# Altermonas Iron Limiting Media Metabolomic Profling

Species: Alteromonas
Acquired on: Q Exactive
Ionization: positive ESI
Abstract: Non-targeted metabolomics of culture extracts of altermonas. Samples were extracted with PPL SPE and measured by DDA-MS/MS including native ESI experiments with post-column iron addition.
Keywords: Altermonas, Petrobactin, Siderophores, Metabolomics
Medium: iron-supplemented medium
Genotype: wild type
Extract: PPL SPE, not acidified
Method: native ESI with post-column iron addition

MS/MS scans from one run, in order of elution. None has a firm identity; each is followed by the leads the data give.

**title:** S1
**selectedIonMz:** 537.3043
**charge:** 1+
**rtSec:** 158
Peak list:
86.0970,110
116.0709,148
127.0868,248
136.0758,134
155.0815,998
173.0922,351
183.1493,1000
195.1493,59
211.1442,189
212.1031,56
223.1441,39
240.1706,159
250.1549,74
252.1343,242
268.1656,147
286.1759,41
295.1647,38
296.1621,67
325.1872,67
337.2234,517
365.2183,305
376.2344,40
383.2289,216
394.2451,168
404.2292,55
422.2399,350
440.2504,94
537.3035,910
[M+H]+ of C25H40N6O7; a weak lead is CCC(C)C(NC(=O)C1CCCN1C(=O)CNC(=O)C1CCCN1)C(=O)NCC(=O)N1CCCC1C(=O)O or something close to it. Confidence 0.52.
Ranked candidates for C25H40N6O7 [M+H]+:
  CCC(C)C(NC(=O)C1CCCN1C(=O)CNC(=O)C1CCCN1)C(=O)NCC(=O)N1CCCC1C(=O)O: 29%
  CC(C)CC(NC(=O)C1CCCN1C(=O)CNC(=O)C1CCCN1)C(=O)NCC(=O)N1CCCC1C(=O)O (in silico): 7%
  none of these: 64%
Peaks:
  86.0970: C5H12N+
  116.0709: C5H10NO2+
  127.0868: C6H11N2O+
  136.0758: C8H10NO+
  155.0815: C7H11N2O2+
  173.0922: C7H13N2O3+
  183.1493: C10H19N2O+
  195.1493: C11H19N2O+
  211.1442: C11H19N2O2+
  212.1031: C9H14N3O3+
  240.1706: C12H22N3O2+
  250.1549: C13H20N3O2+
  252.1343: C12H18N3O3+
  268.1656: C13H22N3O3+
  286.1759: C13H24N3O4+
  325.1872: C15H25N4O4+
  365.2183: C18H29N4O4+
  383.2289: C18H31N4O5+
  394.2451: C19H32N5O4+
  404.2292: C20H30N5O4+
  422.2399: C20H32N5O5+
  440.2504: C20H34N5O6+ (loss of C5H7NO)
  537.3035: precursor

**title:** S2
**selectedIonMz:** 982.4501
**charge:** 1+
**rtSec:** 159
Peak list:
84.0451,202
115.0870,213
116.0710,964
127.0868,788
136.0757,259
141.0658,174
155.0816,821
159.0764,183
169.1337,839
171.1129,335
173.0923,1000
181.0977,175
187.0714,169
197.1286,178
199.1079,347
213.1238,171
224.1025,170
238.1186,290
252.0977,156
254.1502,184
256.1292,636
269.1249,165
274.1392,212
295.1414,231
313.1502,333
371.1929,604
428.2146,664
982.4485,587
Low-mass fragments fit 173.0923 C7H13N2O3+, 169.1337 C9H17N2O+, 159.0764 C6H11N2O3+, 155.0816 C7H11N2O2+, 141.0658 C6H9N2O2+, 136.0757 C8H10NO+, 127.0868 C6H11N2O+, 116.0710 C5H10NO2+, 115.0870 C5H11N2O+, 84.0451 C4H6NO+.

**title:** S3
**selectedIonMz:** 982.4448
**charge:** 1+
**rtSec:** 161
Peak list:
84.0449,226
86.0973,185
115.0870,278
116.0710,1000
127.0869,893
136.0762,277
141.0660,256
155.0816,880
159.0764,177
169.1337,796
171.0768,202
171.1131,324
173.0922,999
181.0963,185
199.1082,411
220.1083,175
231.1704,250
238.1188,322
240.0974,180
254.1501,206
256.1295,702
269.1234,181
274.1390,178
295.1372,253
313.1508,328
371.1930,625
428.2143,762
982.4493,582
Low-mass fragments fit 173.0922 C7H13N2O3+, 171.1131 C8H15N2O2+, 169.1337 C9H17N2O+, 159.0764 C6H11N2O3+, 155.0816 C7H11N2O2+, 141.0660 C6H9N2O2+, 136.0762 C8H10NO+, 127.0869 C6H11N2O+, 116.0710 C5H10NO2+, 115.0870 C5H11N2O+, 86.0973 C5H12N+, 84.0449 C4H6NO+.

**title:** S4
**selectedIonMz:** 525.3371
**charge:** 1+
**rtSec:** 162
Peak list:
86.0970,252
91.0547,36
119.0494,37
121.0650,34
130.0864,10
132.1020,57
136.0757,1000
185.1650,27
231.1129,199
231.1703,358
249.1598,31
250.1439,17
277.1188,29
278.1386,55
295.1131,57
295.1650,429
Ranked ion formulas (unconfirmed): C28H49N2O5S+, score 0.43. Low-mass fragments fit 136.0757 C8H10NO+, 132.1020 C6H14NO2+, 86.0970 C5H12N+.

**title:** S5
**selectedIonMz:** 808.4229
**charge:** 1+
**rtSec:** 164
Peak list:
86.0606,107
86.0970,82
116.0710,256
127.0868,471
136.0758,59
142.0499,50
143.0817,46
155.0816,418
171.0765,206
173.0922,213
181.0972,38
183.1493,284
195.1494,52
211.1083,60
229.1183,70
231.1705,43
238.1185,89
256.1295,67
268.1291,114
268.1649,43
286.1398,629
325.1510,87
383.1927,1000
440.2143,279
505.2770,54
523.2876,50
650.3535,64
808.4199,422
Low-mass fragments fit 173.0922 C7H13N2O3+, 171.0765 C7H11N2O3+, 155.0816 C7H11N2O2+, 136.0758 C8H10NO+, 127.0868 C6H11N2O+, 116.0710 C5H10NO2+, 86.0970 C5H12N+, 86.0606 C4H8NO+.

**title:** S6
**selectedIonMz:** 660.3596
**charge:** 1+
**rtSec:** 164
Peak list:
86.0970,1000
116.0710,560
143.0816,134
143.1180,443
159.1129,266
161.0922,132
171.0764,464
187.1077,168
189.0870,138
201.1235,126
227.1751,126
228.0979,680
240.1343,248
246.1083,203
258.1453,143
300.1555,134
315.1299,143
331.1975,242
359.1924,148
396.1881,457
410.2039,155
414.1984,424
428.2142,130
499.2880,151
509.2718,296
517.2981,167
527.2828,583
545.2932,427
Likely formula C28H49N7O11 ([M+H]+, ion C28H50N7O11+). Confidence 0.84.
Peaks:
  86.0970: C5H12N+
  116.0710: C5H10NO2+
  143.0816: C6H11N2O2+
  143.1180: C7H15N2O+
  159.1129: C7H15N2O2+
  161.0922: C6H13N2O3+
  171.0764: C7H11N2O3+
  187.1077: C8H15N2O3+
  189.0870: C7H13N2O4+
  201.1235: C9H17N2O3+
  227.1751: C12H23N2O2+
  228.0979: C9H14N3O4+
  240.1343: C11H18N3O3+
  246.1083: C9H16N3O5+
  331.1975: C14H27N4O5+
  517.2981: C22H41N6O8+
  545.2932: C23H41N6O9+

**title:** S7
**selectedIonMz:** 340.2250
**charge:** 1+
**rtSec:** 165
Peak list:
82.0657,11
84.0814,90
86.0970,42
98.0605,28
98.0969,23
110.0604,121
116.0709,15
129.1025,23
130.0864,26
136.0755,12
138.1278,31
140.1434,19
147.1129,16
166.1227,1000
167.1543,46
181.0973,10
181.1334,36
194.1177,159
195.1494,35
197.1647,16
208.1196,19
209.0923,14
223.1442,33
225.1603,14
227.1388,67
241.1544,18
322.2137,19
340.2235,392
Likely formula C17H29N3O4 ([M+H]+, ion C17H30N3O4+). Confidence 0.89.
Peaks:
  84.0814: C5H10N+
  86.0970: C5H12N+
  110.0604: C6H8NO+
  166.1227: C10H16NO+
  167.1543: C10H19N2+
  194.1177: C11H16NO2+
  227.1388: C11H19N2O3+
  340.2235: precursor

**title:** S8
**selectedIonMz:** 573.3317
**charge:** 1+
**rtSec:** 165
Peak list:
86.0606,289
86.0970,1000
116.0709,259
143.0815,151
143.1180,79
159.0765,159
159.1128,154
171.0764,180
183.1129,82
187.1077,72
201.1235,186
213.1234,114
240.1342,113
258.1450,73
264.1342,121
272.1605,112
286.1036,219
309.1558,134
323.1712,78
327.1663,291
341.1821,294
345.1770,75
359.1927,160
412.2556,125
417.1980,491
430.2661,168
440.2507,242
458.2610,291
Low-mass fragments fit 171.0764 C7H11N2O3+, 159.0765 C6H11N2O3+, 143.1180 C7H15N2O+, 143.0815 C6H11N2O2+, 116.0709 C5H10NO2+, 86.0970 C5H12N+, 86.0606 C4H8NO+.

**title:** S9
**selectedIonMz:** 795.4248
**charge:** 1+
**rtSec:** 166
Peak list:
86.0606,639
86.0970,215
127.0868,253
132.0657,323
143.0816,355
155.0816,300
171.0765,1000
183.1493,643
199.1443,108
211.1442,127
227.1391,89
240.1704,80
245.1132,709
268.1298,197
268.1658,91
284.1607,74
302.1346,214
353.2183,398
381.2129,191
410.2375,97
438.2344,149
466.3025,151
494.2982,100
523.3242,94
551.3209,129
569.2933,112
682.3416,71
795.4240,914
Low-mass fragments fit 171.0765 C7H11N2O3+, 155.0816 C7H11N2O2+, 143.0816 C6H11N2O2+, 132.0657 C5H10NO3+, 127.0868 C6H11N2O+, 86.0970 C5H12N+, 86.0606 C4H8NO+.

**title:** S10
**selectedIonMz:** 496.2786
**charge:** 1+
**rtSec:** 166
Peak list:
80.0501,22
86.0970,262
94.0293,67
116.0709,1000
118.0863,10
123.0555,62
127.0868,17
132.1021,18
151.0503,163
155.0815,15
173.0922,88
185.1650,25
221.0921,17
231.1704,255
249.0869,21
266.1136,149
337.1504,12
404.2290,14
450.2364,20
Low-mass fragments fit 173.0922 C7H13N2O3+, 123.0555 C6H7N2O+, 116.0709 C5H10NO2+, 94.0293 C5H4NO+, 86.0970 C5H12N+.

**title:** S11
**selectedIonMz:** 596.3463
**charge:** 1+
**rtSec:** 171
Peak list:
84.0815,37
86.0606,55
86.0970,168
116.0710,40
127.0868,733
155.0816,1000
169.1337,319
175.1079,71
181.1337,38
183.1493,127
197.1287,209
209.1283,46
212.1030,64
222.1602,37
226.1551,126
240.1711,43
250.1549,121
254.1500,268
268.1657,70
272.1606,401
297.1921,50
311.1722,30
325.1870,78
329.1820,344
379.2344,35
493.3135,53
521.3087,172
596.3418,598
Low-mass fragments fit 155.0816 C7H11N2O2+, 127.0868 C6H11N2O+, 86.0970 C5H12N+, 86.0606 C4H8NO+.

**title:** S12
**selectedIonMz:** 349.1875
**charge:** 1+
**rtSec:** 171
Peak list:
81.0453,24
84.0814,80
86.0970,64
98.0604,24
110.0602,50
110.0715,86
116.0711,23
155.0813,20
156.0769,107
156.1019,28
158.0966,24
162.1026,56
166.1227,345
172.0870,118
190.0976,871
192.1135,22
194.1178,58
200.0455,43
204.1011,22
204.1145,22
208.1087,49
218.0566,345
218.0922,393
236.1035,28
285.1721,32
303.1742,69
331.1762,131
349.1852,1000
Best ion formula, uncertain: C17H25N4O4+. Confidence 0.71.
Peaks:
  84.0814: C5H10N+
  86.0970: C5H12N+
  110.0602: C6H8NO+
  110.0715: C5H8N3+
  156.0769: C6H10N3O2+
  162.1026: C9H12N3+
  166.1227: C10H16NO+
  172.0870: C10H10N3+
  190.0976: C10H12N3O+
  194.1178: C11H16NO2+
  208.1087: C10H14N3O2+
  218.0566: C10H8N3O3+
  218.0922: C11H12N3O2+
  331.1762: C17H23N4O3+ (loss of H2O)
  349.1852: precursor

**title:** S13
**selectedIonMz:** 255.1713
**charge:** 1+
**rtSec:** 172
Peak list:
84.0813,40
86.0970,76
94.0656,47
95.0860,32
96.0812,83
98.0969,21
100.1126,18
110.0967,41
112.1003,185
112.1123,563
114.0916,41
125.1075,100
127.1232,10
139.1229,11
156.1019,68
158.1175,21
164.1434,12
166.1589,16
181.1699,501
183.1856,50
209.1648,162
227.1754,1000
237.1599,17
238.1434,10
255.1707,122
Best ion formula, uncertain: C13H23N2O3+. This scan alone may not settle the call. Confidence 0.90.
Peaks:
  84.0813: C5H10N+
  86.0970: C5H12N+
  94.0656: C6H8N+
  96.0812: C6H10N+
  110.0967: C7H12N+
  112.1123: C7H14N+
  114.0916: C6H12NO+
  125.1075: C7H13N2+
  156.1019: C8H14NO2+ (loss of C5H9NO)
  181.1699: C11H21N2+ (loss of C2H2O3)
  183.1856: C11H23N2+ (loss of C2O3)
  209.1648: C12H21N2O+ (loss of CH2O2)
  227.1754: C12H23N2O2+ (loss of CO)
  255.1707: precursor

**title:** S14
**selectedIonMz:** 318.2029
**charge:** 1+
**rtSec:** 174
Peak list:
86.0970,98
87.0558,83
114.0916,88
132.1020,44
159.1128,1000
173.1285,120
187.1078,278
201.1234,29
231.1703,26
Likely formula C14H27N3O5 ([M+H]+, ion C14H28N3O5+). Likely class: Carboxylic acids and derivatives. Confidence 0.99.
Ranked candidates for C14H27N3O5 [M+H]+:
  Ser-Val-Leu, CC(C)CC(NC(=O)C(NC(=O)C(N)CO)C(C)C)C(=O)O: 25%
  Ser-Val-Ile, CCC(C)C(NC(=O)C(NC(=O)C(N)CO)C(C)C)C(=O)O: 12%
  none of these: 63%
Peaks:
  86.0970: C5H12N+
  87.0558: C3H7N2O+
  114.0916: C6H12NO+
  132.1020: C6H14NO2+
  159.1128: C7H15N2O2+
  173.1285: C8H17N2O2+
  187.1078: C8H15N2O3+

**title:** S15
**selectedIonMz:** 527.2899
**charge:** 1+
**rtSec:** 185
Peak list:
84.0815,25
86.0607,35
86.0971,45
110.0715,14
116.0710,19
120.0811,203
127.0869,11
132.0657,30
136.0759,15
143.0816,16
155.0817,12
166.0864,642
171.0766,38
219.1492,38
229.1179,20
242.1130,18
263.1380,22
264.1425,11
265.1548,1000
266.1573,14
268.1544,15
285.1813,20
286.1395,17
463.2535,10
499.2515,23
Ranked ion formulas (unconfirmed): C25H43N4O6S+, score 0.10; C33H39N2O4+, score 0.09. Low-mass fragments fit 120.0811 C8H10N+.

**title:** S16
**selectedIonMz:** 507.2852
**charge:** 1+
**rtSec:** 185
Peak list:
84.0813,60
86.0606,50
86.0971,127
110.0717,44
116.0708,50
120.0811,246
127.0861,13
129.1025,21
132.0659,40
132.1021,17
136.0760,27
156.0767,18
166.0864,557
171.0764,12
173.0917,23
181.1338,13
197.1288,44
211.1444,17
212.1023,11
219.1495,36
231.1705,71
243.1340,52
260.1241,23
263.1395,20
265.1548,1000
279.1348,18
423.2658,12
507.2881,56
Ranked ion formulas (unconfirmed): C30H39N2O5+, score 0.51. If right, neutral C30H38N2O5, [M+H]+. Under C30H39N2O5+: main product ions: 265.1548 C14H21N2O3+, 243.1340 C11H19N2O4+, 231.1705 C11H23N2O3+, 197.1288 C10H17N2O2+, 166.0864 C9H12NO2+, 120.0811 C8H10N+, 116.0708 C5H10NO2+, 86.0971 C5H12N+, 86.0606 C4H8NO+, 84.0813 C5H10N+.

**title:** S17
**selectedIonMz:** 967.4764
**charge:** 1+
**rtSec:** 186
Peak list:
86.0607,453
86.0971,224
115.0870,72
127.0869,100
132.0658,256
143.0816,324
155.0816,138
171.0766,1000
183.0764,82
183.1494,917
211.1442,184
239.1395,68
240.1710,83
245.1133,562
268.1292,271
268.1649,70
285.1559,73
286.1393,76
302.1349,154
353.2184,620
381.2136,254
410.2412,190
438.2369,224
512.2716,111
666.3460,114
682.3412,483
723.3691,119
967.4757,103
Low-mass fragments fit 171.0766 C7H11N2O3+, 155.0816 C7H11N2O2+, 143.0816 C6H11N2O2+, 132.0658 C5H10NO3+, 127.0869 C6H11N2O+, 115.0870 C5H11N2O+, 86.0971 C5H12N+, 86.0607 C4H8NO+.

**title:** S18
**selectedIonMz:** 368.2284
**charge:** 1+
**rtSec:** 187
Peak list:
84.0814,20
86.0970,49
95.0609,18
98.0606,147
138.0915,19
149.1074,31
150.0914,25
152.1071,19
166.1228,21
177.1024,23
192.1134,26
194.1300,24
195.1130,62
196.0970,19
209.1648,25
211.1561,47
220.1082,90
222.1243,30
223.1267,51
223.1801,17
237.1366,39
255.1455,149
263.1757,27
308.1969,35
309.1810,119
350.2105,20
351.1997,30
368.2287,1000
Ranked ion formulas (unconfirmed): C17H30N5O4+, score 0.40. Low-mass fragments fit 166.1228 C10H16NO+, 152.1071 C9H14NO+, 150.0914 C9H12NO+, 149.1074 C9H13N2+, 138.0915 C8H12NO+, 98.0606 C5H8NO+, 95.0609 C5H7N2+, 86.0970 C5H12N+, 84.0814 C5H10N+.

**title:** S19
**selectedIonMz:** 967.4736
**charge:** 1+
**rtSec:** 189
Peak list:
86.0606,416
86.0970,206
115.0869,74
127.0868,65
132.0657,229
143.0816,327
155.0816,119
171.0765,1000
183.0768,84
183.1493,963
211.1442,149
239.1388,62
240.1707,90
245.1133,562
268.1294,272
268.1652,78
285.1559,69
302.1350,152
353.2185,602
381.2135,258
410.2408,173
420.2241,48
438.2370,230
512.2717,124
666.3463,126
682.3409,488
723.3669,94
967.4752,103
Low-mass fragments fit 171.0765 C7H11N2O3+, 155.0816 C7H11N2O2+, 143.0816 C6H11N2O2+, 132.0657 C5H10NO3+, 127.0868 C6H11N2O+, 115.0869 C5H11N2O+, 86.0970 C5H12N+, 86.0606 C4H8NO+.
